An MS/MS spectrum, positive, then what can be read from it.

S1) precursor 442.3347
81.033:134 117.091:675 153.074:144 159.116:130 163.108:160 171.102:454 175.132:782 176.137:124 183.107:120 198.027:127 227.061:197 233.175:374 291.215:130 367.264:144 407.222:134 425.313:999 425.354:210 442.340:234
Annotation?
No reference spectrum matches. Formula: undetermined. Small ions: 159.116 C12H15+, 117.091 C6H13O2+, 81.033 C5H5O+. Eluted at 3.9 min.
